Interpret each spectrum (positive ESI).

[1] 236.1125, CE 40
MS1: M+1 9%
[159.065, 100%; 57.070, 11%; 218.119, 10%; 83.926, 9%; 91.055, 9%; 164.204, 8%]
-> [M+NH4]+ of C9H14O6, probably triacetin, CC(=O)OCC(COC(C)=O)OC(C)=O. (p = 0.84). Eluted at 24.0 min.
Peaks: 159.065 = C7H11O4+ (C2H7NO2 lost) | 91.055 = C7H7+ | 57.070 = C4H9+
Candidates for C9H14O6 [M+NH4]+, with the chance of each: triacetin, CC(=O)OCC(COC(C)=O)OC(C)=O: 84% | 1,1-diacetyloxypropan-2-yl acetate, CC(=O)OC(C)C(OC(C)=O)OC(C)=O: 4% | none of these: 12%

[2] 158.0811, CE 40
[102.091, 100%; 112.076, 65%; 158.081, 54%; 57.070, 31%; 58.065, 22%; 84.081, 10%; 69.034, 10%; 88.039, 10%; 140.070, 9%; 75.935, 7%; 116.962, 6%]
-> Ion C7H12NO3+, likely [M+H]+ of C7H11NO3; structure open. (p = 0.78) The spectrum may be mixed. Eluted at 24.0 min.
Peaks: 158.081 = precursor | 140.070 = C7H10NO2+ (H2O lost) | 112.076 = C6H10NO+ (CH2O2 lost) | 102.091 = C5H12NO+ (C2O2 lost) | 88.039 = C3H6NO2+ (C4H6O lost) | 84.081 = C5H10N+ (C2H2O3 lost) | 69.034 = C4H5O+ (C3H7NO2 lost) | 58.065 = C3H8N+ | 57.070 = C4H9+

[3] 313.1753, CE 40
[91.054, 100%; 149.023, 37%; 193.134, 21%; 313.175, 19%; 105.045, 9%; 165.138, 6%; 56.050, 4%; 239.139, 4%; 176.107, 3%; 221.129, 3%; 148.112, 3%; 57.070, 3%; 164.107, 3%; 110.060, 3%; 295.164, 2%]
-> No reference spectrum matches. Tentative formulas, best first: C15H25N2O5+ 0.95. If right, neutral C15H24N2O5, [M+H]+. If C15H25N2O5+: main product ions: 193.134 C11H17N2O+, 165.138 C10H17N2+, 149.023 C8H5O3+, 105.045 C6H5N2+, 91.054 C7H7+. The spectrum may be mixed. Eluted at 24.0 min.

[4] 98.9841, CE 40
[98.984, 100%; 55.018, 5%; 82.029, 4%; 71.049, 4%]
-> Tentative composition C2H4KO2+. Possibly formed in the source. The spectrum may be mixed. Eluted at 24.0 min.

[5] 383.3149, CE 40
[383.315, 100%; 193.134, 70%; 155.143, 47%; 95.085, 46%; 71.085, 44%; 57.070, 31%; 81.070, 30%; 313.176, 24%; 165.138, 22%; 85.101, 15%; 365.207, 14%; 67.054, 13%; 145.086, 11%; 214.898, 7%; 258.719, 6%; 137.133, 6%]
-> Tentative composition C23H43O4+. Possibly formed in the source. (p = 0.50) The spectrum may be mixed. Eluted at 24.0 min.
Peaks: 383.315 = precursor | 155.143 = C10H19O+ | 145.086 = C7H13O3+ | 137.133 = C10H17+ | 95.085 = C7H11+ | 85.101 = C6H13+ | 81.070 = C6H9+ | 71.085 = C5H11+ | 67.054 = C5H7+ | 57.070 = C4H9+

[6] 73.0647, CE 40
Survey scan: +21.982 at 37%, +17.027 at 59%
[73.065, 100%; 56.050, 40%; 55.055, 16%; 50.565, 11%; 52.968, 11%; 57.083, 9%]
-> Composition C4H9O+; not identified further. This scan alone may not settle the call. Eluted at 24.0 min.

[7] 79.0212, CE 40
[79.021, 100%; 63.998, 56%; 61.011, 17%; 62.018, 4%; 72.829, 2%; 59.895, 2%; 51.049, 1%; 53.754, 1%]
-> [M+H]+ of C2H6OS; best candidate, uncertain: Dimethyl sulfoxide, C[S+](C)[O-]. (p = 0.65). Eluted at 24.1 min.
Peaks: 79.021 = precursor | 61.011 = C2H5S+ (H2O lost)
Candidates for C2H6OS [M+H]+, with the chance of each: Dimethyl sulfoxide, C[S+](C)[O-]: 65% | none of these: 35%

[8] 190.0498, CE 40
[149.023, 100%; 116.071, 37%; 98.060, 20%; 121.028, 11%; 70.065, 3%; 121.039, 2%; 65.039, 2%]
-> Tentative composition C10H8NO3+. (p = 0.86) The spectrum may be mixed. Eluted at 24.1 min.
Peaks: 149.023 = C8H5O3+ (C2H3N lost) | 121.028 = C7H5O2+ (C3H3NO lost)

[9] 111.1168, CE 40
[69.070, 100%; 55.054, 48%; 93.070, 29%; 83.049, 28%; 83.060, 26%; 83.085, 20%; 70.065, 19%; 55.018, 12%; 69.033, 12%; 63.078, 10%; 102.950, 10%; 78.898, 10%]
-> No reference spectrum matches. Formula: undetermined. Precursor loses C3H6 to 69.070, C4H8 to 55.054. Small ions: 83.085 C6H11+, 69.070 C5H9+, 55.054 C4H7+. The spectrum may be mixed. Eluted at 24.1 min.

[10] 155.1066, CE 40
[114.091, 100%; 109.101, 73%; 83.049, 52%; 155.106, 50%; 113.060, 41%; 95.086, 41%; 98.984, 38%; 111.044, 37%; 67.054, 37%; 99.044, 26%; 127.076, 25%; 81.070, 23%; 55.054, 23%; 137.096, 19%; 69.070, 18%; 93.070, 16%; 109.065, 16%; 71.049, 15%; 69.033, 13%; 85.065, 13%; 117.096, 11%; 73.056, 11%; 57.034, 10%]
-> Ion C9H15O2+, likely [M+H]+ of C9H14O2; structure open. (p = 0.90) The spectrum may be mixed. Eluted at 24.1 min.
Peaks: 155.106 = precursor | 137.096 = C9H13O+ (H2O lost) | 127.076 = C7H11O2+ (C2H4 lost) | 113.060 = C6H9O2+ (C3H6 lost) | 111.044 = C6H7O2+ (C3H8 lost) | 109.101 = C8H13+ (CH2O2 lost) | 109.065 = C7H9O+ (C2H6O lost) | 99.044 = C5H7O2+ (C4H8 lost) | 95.086 = C7H11+ (C2H4O2 lost) | 93.070 = C7H9+ (C2H6O2 lost) | 85.065 = C5H9O+ (C4H6O lost) | 83.049 = C5H7O+ (C4H8O lost) | 81.070 = C6H9+ (C3H6O2 lost) | 71.049 = C4H7O+ (C5H8O lost) | 69.070 = C5H9+ (C4H6O2 lost) | 69.033 = C4H5O+ (C5H10O lost) | 67.054 = C5H7+ (C4H8O2 lost) | 57.034 = C3H5O+ (C6H10O lost) | 55.054 = C4H7+

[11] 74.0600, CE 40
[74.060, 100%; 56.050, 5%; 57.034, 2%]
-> Ion C3H8NO+, likely [M+H]+ of C3H7NO; structure open. (p = 0.97). Eluted at 24.1 min.
Peaks: 74.060 = precursor | 57.034 = C3H5O+ (NH3 lost) | 56.050 = C3H6N+ (H2O lost)
Candidates for C3H7NO [M+H]+, with the chance of each: Aminoacetone, CC(=O)CN: 13% | Propanamide, CCC(N)=O: 4% | 3-Aminopropanal, NCCC=O: 3% | none of these: 80%

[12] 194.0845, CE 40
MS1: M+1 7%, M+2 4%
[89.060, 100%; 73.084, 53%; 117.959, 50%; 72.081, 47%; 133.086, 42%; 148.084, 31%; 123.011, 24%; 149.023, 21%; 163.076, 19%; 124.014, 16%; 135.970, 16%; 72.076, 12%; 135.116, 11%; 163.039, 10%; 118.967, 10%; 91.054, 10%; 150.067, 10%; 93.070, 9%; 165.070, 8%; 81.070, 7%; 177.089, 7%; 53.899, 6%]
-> Tentative composition C7H16NO3S+. Some main peaks are unassigned, so the spectrum may be mixed. Eluted at 24.1 min.

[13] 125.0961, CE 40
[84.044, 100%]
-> Tentative composition C8H13O+. The spectrum may be mixed. Eluted at 24.1 min.

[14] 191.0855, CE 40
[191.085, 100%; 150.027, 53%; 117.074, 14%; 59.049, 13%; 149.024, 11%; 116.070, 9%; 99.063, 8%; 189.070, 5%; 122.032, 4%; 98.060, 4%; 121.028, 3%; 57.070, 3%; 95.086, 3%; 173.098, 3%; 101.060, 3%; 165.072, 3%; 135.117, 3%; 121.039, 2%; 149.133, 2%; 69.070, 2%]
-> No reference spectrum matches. Formula: undetermined. Small ions: 116.070 C5H10NO2+, 101.060 C5H9O2+, 98.060 C5H8NO+, 95.086 C7H11+, 59.049 C3H7O+, 57.070 C4H9+. The spectrum may be mixed. Eluted at 24.1 min.

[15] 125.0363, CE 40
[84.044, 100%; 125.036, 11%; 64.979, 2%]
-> Tentative composition C5H10KO+. This ion alone may not settle the call. The spectrum may be mixed. Eluted at 24.1 min.

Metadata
Acquired on: Thermo Q Exactive HF-X Orbitrap
Run type: pooled QC
Method: data-dependent MS/MS, positive mode
Sample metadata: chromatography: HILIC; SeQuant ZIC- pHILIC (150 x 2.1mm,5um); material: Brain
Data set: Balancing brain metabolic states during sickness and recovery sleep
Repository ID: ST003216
